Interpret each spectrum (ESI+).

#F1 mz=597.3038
95.084 2
98.984 3
107.086 2
109.101 2
121.103 2
133.100 2
135.117 2
155.012 12
173.022 4
189.163 2
245.227 3
261.037 5 C6H14O9P+
263.235 8 C18H31O+
317.062 2
335.074 4 C9H20O11P+
337.274 100 C21H37O3+
338.277 27
339.281 3
-> Tentatively the lipid LPI 18:2 (C27H49O12P, [M+H]+). Observed at 395 s.

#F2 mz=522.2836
88.040 16 C3H6NO2+
98.985 15 H4O4P+
106.048 6
109.101 8 C8H13+
123.120 9
149.132 7 C11H17+
155.008 13
167.979 11
173.024 10
184.073 73 C5H15NO4P+
185.078 7
185.987 8
263.238 17 C18H31O+
264.241 7
337.274 100 C21H37O3+ (C3H8NO6P lost)
338.279 40
350.267 18 C21H36NO3+ (C3H9O6P lost)
461.209 8
-> Tentatively the lipid LPS 18:2 (C24H44NO9P, [M+H]+). Observed at 400 s.

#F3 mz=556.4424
85.103 8
89.060 71 C4H9O2+
113.131 6
127.148 7 C9H19+
133.086 100 C6H13O3+
134.090 10
169.195 16 C12H25+
177.112 53 C8H17O4+
178.114 8
213.221 18 C14H29O+
221.139 9 C10H21O5+
257.250 15
301.277 11 C21H35N+•
327.196 6
371.229 18 C16H35O9+ (C12H27N lost)
539.415 26 C28H59O9+ (NH3 lost)
540.418 13
556.442 7 precursor
-> [M+NH4]+ of C28H58O9; a weak lead is Octaethylene glycol monododecyl ether, CCCCCCCCCCCCOCCOCCOCCOCCOCCOCCOCCOCCO or something close to it. Observed at 470 s.
Structure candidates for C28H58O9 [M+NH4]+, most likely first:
- Octaethylene glycol monododecyl ether, CCCCCCCCCCCCOCCOCCOCCOCCOCCOCCOCCOCCO (0.56)
- not listed (0.44)

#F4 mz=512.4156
85.103 11
89.060 58 C4H9O2+
113.132 6 C8H17+
117.089 6
133.086 100 C6H13O3+
134.090 8
169.194 14 C12H25+
177.113 52 C8H17O4+
178.116 6
213.224 5
221.136 4
257.245 10
301.274 8
327.202 16 C14H31O8+ (C12H27N lost)
328.209 4
495.388 34 C26H55O8+ (NH3 lost)
496.394 8
512.414 5 precursor
-> [M+NH4]+ of C26H54O8; a weak lead is Dodecylheptaglycol, CCCCCCCCCCCCOCCOCCOCCOCCOCCOCCOCCO or something close to it. Class: Organooxygen compounds. Observed at 471 s.
Structure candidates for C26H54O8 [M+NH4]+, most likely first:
- Dodecylheptaglycol, CCCCCCCCCCCCOCCOCCOCCOCCOCCOCCOCCO (0.67)
- not listed (0.33)

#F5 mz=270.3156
71.087 4
85.101 11 C6H13+ (C12H27N lost)
270.316 100 precursor
-> The ion is C18H40N+. Observed at 472 s.

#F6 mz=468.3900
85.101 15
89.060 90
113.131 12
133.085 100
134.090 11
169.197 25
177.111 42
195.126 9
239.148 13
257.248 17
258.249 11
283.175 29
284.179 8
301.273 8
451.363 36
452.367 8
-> The ion is C24H54NO7+. A better scan would help confirm this. Observed at 473 s.

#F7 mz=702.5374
89.061 46 C4H9O2+
131.072 10
133.085 100 C6H13O3+
177.113 45 C8H17O4+
184.074 14
221.139 9 C10H21O5+
309.275 12
459.277 13 C20H43O11+
503.302 46
504.303 14
505.323 9
603.540 7
702.532 22 precursor
-> Ion formula probably C35H76NO12+. Observed at 484 s.
Structure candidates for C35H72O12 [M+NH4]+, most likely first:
- CCCCCCCCCCCCCOCCOCCOCCOCCOCCOCCOCCOCCOCCOCCOCCO (0.26)
- CCCCCCCCCCCC(C)OCCOCCOCCOCCOCCOCCOCCOCCOCCOCCOCCO (in silico) (0.04)
- not listed (0.70)

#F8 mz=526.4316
89.061 43
133.086 100
177.113 27
239.147 5
283.175 6 C12H27O7+
327.203 55
328.204 8
337.207 10
338.211 8
506.359 5
-> Ion C27H60NO8+, likely [M+NH4]+ of C27H56O8; structure open. Class: Organooxygen compounds. A better scan would help confirm this. Observed at 488 s.
Structure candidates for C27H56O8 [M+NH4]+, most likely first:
- CCCCCCCCCCCCCOCCOCCOCCOCCOCCOCCOCCO (0.13)
- CC(C)CCCCCCCCCCOCCOCCOCCOCCOCCOCCOCCO (0.11)
- not listed (0.76)

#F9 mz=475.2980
147.119 4
223.066 7
225.043 5
251.003 3
251.046 80 C12H12O4P+
252.047 12
269.058 4
299.060 4
307.111 100 C16H20O4P+ (C12H24 lost)
308.112 25
363.170 90 C20H28O4P+ (C8H16 lost)
364.175 26
365.181 3
419.232 11 C24H36O4P+ (C4H8 lost)
-> Ion C28H44O4P+, likely [M+H]+ of C28H43O4P; structure open. Observed at 497 s.
Structure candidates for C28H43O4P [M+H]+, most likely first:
- bis(2,4-ditert-butylphenyl) hydrogen phosphate, CC(C)(C)c1ccc(OP(=O)(O)Oc2ccc(C(C)(C)C)cc2C(C)(C)C)c(C(C)(C)C)c1 (0.30)
- bis(2,6-ditert-butylphenyl) hydrogen phosphate, CC(C)(C)c1cccc(C(C)(C)C)c1OP(=O)(O)Oc1c(C(C)(C)C)cccc1C(C)(C)C (0.07)
- CC(C)(C)CC(C)(C)c1ccc(OP(=O)(O)Oc2ccc(C(C)(C)CC(C)(C)C)cc2)cc1 (0.04)
- bis(3,5-ditert-butylphenyl) hydrogen phosphate, CC(C)(C)c1cc(OP(=O)(O)Oc2cc(C(C)(C)C)cc(C(C)(C)C)c2)cc(C(C)(C)C)c1 (0.03)
- not listed (0.56)

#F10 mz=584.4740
71.087 9
85.102 21
89.059 48
90.063 8
97.098 7
133.085 100 C6H13O3+
177.111 50 C8H17O4+
197.224 15
221.134 8
239.146 9
285.279 13 C18H37O2+
327.200 9 C14H31O8+
371.223 17
567.441 33
568.451 10
-> [M+NH4]+ of C30H62O9; a weak lead is CCCCCCCCCCCCCCOCCOCCOCCOCCOCCOCCOCCOCCO or something close to it. Class: Organooxygen compounds. A better scan would help confirm this. Observed at 515 s.
Structure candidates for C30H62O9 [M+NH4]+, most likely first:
- CCCCCCCCCCCCCCOCCOCCOCCOCCOCCOCCOCCOCCO (0.52)
- not listed (0.48)

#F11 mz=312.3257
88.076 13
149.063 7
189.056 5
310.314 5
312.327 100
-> The ion is C20H42NO+. A better scan would help confirm this. Observed at 565 s.

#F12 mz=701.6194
105.072 4
184.072 7
339.293 5
355.297 14 C25H39O+
367.297 6 C21H39N2O3+
384.326 100 C26H42NO+
385.328 20
386.335 7
401.352 47 C26H45N2O+
402.351 13 C27H46O2+•
603.535 7 C39H71O4+ (C5H10N2 lost)
665.599 30 C44H77N2O2+ (2 H2O lost)
666.608 14 C44H78N2O2+•
667.603 4
698.472 15
698.984 5
699.475 13
699.968 6
-> Ion formula probably C44H81N2O4+. Class: Fatty Acyls. Observed at 576 s.
Structure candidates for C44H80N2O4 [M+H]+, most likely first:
- CCCCCCC(O)CCCCCCCCCCC(=O)NCc1cccc(CNC(=O)CCCCCCCCCCC(O)CCCCCC)c1 (0.28)
- CCCCCCC(O)CCCCCCCCCCC(=O)NCc1ccc(CNC(=O)CCCCCCCCCCC(O)CCCCCC)cc1 (0.17)
- CCCCCCCC(O)CCCCCCCCCC(=O)NCc1cccc(CNC(=O)CCCCCCCCCC(O)CCCCCCC)c1 (0.03)
- not listed (0.52)

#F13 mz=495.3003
270.318 1
419.261 1 C31H33N+•
495.301 100 precursor
-> [M]+ of C33H39N2O2, probably Cc1ccc(-c2ccc3c(c2)C=C(C(=O)Nc2ccc(C[N+](C)(C)C4CCOCC4)cc2)CCC3)cc1. A better scan would help confirm this. Observed at 587 s.
Structure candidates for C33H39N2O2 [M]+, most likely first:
- Cc1ccc(-c2ccc3c(c2)C=C(C(=O)Nc2ccc(C[N+](C)(C)C4CCOCC4)cc2)CCC3)cc1 (0.72)
- not listed (0.28)

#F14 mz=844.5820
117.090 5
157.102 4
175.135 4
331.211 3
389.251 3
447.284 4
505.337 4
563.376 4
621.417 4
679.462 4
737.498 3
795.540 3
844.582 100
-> Ion formula probably C49H83NO8P+. A better scan would help confirm this. Observed at 631 s.

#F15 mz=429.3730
139.073 5
149.094 18
151.077 5
163.112 15 C11H15O+
165.055 8
165.091 100 C10H13O2+
166.093 9
167.070 10
175.112 6 C12H15O+
177.092 23
191.107 15 C12H15O2+
204.115 4
205.125 17
215.140 4
219.137 5 C14H19O2+
233.157 6
401.349 4
429.372 22 precursor
-> The ion is C29H49O2+. A better scan would help confirm this. Observed at 641 s.

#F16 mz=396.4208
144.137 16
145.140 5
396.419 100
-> The ion is C26H54NO+. A better scan would help confirm this. Observed at 653 s.

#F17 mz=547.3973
71.049 2 C4H7O+
99.081 4 C6H11O+
135.118 2
243.159 20 C13H23O4+
244.160 2
265.141 9 C13H22NaO4+
265.258 2
297.206 2 C17H29O4+
409.335 9
410.332 3
431.316 3
437.363 18 C27H49O4+ (C4H7NaO2 lost)
438.366 4
439.374 1 C25H52NaO4+ (C6H4O2 lost)
459.347 10 C29H47O4+ (C2H9NaO2 lost)
460.346 3
545.394 3
547.397 100
-> Ion formula probably C31H56NaO6+. Observed at 654 s.

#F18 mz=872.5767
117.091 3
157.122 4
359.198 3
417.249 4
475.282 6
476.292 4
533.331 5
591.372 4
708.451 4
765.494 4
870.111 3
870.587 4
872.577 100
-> Ion formula probably C50H83NO9P+. A better scan would help confirm this. Observed at 655 s.

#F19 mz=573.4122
127.113 13
271.192 15 C15H27O4+
272.198 5
293.168 10
294.177 4
407.313 6
429.298 8 C25H42NaO4+ (C8H16O2 lost)
463.379 16 C29H51O4+ (C4H7NaO2 lost)
464.385 6
485.357 7
573.412 100 precursor
-> Ion formula probably C33H58NaO6+. Observed at 656 s.

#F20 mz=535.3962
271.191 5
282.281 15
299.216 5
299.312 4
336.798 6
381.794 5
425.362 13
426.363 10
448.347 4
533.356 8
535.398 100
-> The ion is C30H56NaO6+. A better scan would help confirm this. Observed at 662 s.

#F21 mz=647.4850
293.210 15
294.212 3
295.227 4 C18H31O3+
321.238 7 C18H34NaO3+
327.252 5
355.284 10 C21H39O4+
356.290 3
381.302 2 C23H41O4+
419.280 7
420.282 2
447.308 2 C25H44NaO5+
531.404 3 C31H56NaO5+ (C6H12O2 lost)
539.464 2
559.433 10
560.434 3
561.447 4 C33H62NaO5+ (C4H6O2 lost)
645.475 3
647.486 100 precursor
-> Ion formula probably C37H68NaO7+. Observed at 670 s.

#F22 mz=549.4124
109.101 2 C8H13+
127.111 3 C8H15O+
155.143 5 C10H19O+
211.207 2
271.190 8 C15H27O4+
293.171 3 C15H26NaO4+
299.221 13 C17H31O4+
300.224 2
321.203 5 C17H30NaO4+
327.253 3 C19H35O4+
355.285 9 C21H39O4+ (C10H19NaO2 lost)
356.289 3
377.266 3 C21H38NaO4+ (C10H20O2 lost)
383.316 3 C23H43O4+ (C8H15NaO2 lost)
439.379 17 C27H51O4+ (C4H7NaO2 lost)
440.381 6
461.360 7
549.413 100 precursor
-> Ion formula probably C31H58NaO6+. Observed at 677 s.

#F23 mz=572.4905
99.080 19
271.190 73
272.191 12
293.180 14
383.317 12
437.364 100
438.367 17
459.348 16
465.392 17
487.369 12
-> Ion formula probably C33H66NO6+. A better scan would help confirm this. Much of the strong signal is not assigned to this ion. Observed at 677 s.

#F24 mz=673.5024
239.234 4
285.244 4
291.197 6 C18H27O3+
293.210 5 C18H29O3+
319.225 18
320.228 6
321.238 8 C18H34NaO3+
355.284 14 C21H39O4+
383.314 4
384.323 5
445.299 11
585.452 6
586.449 5
587.456 4
673.502 100 precursor
-> Ion formula probably C39H70NaO7+. Observed at 681 s.

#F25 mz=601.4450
95.084 3
155.142 7
297.208 4
299.222 16 C17H31O4+
321.202 5 C17H30NaO4+
407.318 8
408.317 3
409.331 3
429.300 3 C25H42NaO4+ (C10H20O2 lost)
491.414 10
513.390 8 C31H54NaO4+ (C4H8O2 lost)
601.443 100 precursor
-> Ion formula probably C35H62NaO6+. Observed at 683 s.

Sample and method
Source given for the study: food metagenome
Mass spectrometer: maXis
Sample metadata: material: Cream_cheeses_NFS; method: C18 reverse phase UHPLC, ESI positive, Bruker maXis impact HD; setting: solid material, frozen; extract: ethanol-water (19:1)
Title: GFOP - Food - Beverage - Data set 1
Keywords: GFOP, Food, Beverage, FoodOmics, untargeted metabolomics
